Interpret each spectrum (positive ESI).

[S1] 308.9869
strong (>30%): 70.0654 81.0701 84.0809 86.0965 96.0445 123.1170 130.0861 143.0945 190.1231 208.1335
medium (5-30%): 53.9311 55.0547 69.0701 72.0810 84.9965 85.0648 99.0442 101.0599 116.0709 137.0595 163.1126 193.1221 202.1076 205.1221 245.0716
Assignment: Ion formula probably C9H10KN4O2S2+. Another ion of the same compound would help confirm this. RT 2.2 min.

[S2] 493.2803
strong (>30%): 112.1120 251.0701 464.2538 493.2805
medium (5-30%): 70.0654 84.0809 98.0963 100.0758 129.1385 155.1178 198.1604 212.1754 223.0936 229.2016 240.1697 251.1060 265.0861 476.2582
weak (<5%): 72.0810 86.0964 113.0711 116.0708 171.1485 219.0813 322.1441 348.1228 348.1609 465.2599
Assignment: Tentatively O=C1C2c3cc(ccc3OC2c2ccc(O)cc2)C2CC(O)=NCCCN1CCCCNCCCN2 or a related isomer (C28H36N4O4, [M+H]+). Likely class: 2-arylbenzofuran flavonoids. RT 2.2 min.
Assigned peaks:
  m/z 493.2805 precursor
  m/z 464.2538 C27H34N3O4+ (loss of CH3N)
  m/z 348.1609 C22H22NO3+
  m/z 348.1228 C21H18NO4+
  m/z 322.1441 C20H20NO3+
  m/z 265.0861 C17H13O3+
  m/z 251.1060 C17H15O2+
  m/z 251.0701 C16H11O3+
  m/z 240.1697 C12H22N3O2+
  m/z 229.2016 C11H25N4O+
  m/z 219.0813 C16H11O+
  m/z 212.1754 C11H22N3O+
  m/z 198.1604 C10H20N3O+
  m/z 171.1485 C9H19N2O+
  m/z 155.1178 C8H15N2O+
  m/z 129.1385 C7H17N2+
  m/z 116.0708 C5H10NO2+
  m/z 113.0711 C5H9N2O+
  m/z 112.1120 C7H14N+
  m/z 100.0758 C5H10NO+
  m/z 98.0963 C6H12N+
  m/z 86.0964 C5H12N+
  m/z 84.0809 C5H10N+
  m/z 72.0810 C4H10N+
  m/z 70.0654 C4H8N+
Candidates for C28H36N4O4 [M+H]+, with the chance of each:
  0.42 O=C1C2c3cc(ccc3OC2c2ccc(O)cc2)C2CC(O)=NCCCN1CCCCNCCCN2
  0.13 O=C1CC2NCCCNCCCCN(CCCN1)C(=O)C1c3c(cccc32)OC1c1ccc(O)cc1
  0.06 O=C1CC2NCCCNCCCCN(CCCN1)C(=O)C=Cc1ccc(O)c(c1)Oc1ccc2cc1
  0.39 something else

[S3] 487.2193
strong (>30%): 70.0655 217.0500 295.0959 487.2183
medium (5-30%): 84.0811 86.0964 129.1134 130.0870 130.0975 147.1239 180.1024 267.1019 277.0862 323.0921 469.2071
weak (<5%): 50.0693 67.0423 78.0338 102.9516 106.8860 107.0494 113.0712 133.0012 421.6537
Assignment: Likely formula C24H30N4O7 ([M+H]+, ion C24H31N4O7+). RT 2.4 min.
Assigned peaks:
  m/z 487.2183 precursor
  m/z 469.2071 C24H29N4O6+ (loss of H2O)
  m/z 323.0921 C19H15O5+
  m/z 295.0959 C18H15O4+
  m/z 277.0862 C18H13O3+
  m/z 267.1019 C17H15O3+
  m/z 180.1024 C10H14NO2+
  m/z 147.1239 C5H15N4O+
  m/z 130.0975 C5H12N3O+
  m/z 130.0870 C6H12NO2+
  m/z 129.1134 C5H13N4+
  m/z 113.0712 C5H9N2O+
  m/z 107.0494 C7H7O+
  m/z 86.0964 C5H12N+
  m/z 84.0811 C5H10N+
  m/z 78.0338 C5H4N+
  m/z 70.0655 C4H8N+

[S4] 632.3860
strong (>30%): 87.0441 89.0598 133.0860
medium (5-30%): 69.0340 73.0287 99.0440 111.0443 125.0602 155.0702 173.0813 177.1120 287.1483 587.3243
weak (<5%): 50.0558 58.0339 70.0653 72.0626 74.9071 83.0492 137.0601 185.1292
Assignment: Ion formula probably C28H58NO14+. RT 2.4 min.
Assigned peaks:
  m/z 587.3243 C26H51O14+ (loss of C2H7N)
  m/z 287.1483 C14H23O6+
  m/z 177.1120 C8H17O4+
  m/z 173.0813 C8H13O4+
  m/z 155.0702 C8H11O3+
  m/z 133.0860 C6H13O3+
  m/z 125.0602 C7H9O2+
  m/z 111.0443 C6H7O2+
  m/z 99.0440 C5H7O2+
  m/z 89.0598 C4H9O2+
  m/z 87.0441 C4H7O2+
  m/z 83.0492 C5H7O+
  m/z 73.0287 C3H5O2+
  m/z 69.0340 C4H5O+

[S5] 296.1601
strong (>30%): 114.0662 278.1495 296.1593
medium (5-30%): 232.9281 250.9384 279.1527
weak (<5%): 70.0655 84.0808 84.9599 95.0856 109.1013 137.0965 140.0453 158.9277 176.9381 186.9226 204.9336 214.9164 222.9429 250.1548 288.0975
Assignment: Likely formula C14H21N3O4 ([M+H]+, ion C14H22N3O4+). RT 2.3 min.
Assigned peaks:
  m/z 296.1593 precursor
  m/z 278.1495 C14H20N3O3+ (loss of H2O)
  m/z 140.0453 C5H6N3O2+
  m/z 114.0662 C4H8N3O+

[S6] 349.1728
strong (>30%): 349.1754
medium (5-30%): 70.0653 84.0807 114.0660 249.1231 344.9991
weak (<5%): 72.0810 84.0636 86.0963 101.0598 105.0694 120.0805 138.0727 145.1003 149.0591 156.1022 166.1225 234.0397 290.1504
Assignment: Fragments with one fitting formula: 156.1022 C8H14NO2+, 120.0805 C8H10N+, 114.0660 C4H8N3O+, 105.0694 C8H9+, 86.0963 C5H12N+, 84.0807 C5H10N+, 72.0810 C4H10N+, 70.0653 C4H8N+. Possible markers: 84.0807 (lysine or pipecolate immonium), 70.0653 (proline immonium). RT 2.1 min.

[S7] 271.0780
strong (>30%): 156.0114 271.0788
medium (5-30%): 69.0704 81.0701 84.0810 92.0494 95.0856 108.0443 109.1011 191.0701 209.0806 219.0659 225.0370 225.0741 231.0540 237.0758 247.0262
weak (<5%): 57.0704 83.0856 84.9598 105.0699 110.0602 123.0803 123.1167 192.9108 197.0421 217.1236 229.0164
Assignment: Composition C10H16NaO7+; not identified further. This scan alone may not settle the call. RT 2.3 min.

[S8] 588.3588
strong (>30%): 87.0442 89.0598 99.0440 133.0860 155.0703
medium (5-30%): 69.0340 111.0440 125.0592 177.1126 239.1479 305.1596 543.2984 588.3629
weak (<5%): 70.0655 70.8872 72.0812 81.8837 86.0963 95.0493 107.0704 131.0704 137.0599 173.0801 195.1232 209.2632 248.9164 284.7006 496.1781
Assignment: Likely formula C26H50O13 ([M+NH4]+, ion C26H54NO13+). RT 2.3 min.
Assigned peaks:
  m/z 588.3629 precursor
  m/z 543.2984 C24H47O13+ (loss of C2H7N)
  m/z 305.1596 C14H25O7+
  m/z 239.1479 C10H23O6+
  m/z 195.1232 C8H19O5+
  m/z 177.1126 C8H17O4+
  m/z 173.0801 C8H13O4+
  m/z 155.0703 C8H11O3+
  m/z 133.0860 C6H13O3+
  m/z 131.0704 C6H11O3+
  m/z 125.0592 C7H9O2+
  m/z 111.0440 C6H7O2+
  m/z 107.0704 C4H11O3+
  m/z 99.0440 C5H7O2+
  m/z 89.0598 C4H9O2+
  m/z 87.0442 C4H7O2+
  m/z 69.0340 C4H5O+

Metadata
Acquired on: Q Exactive
Study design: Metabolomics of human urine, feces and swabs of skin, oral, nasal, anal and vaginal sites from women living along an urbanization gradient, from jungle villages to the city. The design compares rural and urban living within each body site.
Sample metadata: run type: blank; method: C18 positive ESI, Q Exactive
Project: Amerindians UrbanizationGradient
Repository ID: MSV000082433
